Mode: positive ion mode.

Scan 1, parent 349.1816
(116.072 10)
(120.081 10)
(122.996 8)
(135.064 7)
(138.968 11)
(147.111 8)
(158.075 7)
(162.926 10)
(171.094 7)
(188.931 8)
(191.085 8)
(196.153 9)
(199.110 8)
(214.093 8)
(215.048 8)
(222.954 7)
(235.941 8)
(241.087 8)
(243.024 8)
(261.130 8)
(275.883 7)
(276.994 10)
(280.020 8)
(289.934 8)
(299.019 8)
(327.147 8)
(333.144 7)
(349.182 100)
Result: Likely calcium adduct ion: CaC14H33N2O3S+. Confidence 0.50. RT 3.1 min.

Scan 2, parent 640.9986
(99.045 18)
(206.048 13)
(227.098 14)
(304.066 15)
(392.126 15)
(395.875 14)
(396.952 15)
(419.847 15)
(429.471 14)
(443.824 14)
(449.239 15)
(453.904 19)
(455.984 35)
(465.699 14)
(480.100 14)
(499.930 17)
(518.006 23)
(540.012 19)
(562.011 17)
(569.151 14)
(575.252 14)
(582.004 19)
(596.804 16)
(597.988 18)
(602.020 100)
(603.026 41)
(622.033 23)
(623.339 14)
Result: Precursor loses HNCO to 597.988. Fragments with one fitting formula: 99.045 C5H7O2+. RT 3.3 min.

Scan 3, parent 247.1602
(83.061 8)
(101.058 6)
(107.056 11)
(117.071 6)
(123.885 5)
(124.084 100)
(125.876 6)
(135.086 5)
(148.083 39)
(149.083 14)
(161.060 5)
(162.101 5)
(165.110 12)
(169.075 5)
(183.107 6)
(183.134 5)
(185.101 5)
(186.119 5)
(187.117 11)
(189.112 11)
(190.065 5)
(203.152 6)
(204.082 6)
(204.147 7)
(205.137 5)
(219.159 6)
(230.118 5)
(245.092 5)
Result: Possibly a dimer of the ion at 124.084. Fragments with one fitting formula: 83.061 C4H7N2+. RT 9.3 min.

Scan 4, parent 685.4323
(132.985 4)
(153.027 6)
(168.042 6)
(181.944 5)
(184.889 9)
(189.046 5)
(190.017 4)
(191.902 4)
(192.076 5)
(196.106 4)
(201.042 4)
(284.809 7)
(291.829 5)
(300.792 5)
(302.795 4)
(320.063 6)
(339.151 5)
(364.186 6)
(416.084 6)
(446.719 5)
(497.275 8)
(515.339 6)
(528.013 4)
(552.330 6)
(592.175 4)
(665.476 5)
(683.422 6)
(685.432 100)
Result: Composition C42H63NaO4P+; not identified further. Another ion of the same compound would help confirm this. RT 9.8 min.

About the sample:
Organisms in the study include: Homo sapiens, Rattus norvegicus
Instrument: maXis
Preparation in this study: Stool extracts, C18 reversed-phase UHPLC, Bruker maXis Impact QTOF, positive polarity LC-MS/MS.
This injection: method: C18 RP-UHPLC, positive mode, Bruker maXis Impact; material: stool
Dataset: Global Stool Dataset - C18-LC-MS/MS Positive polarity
Keywords: Stool
Repository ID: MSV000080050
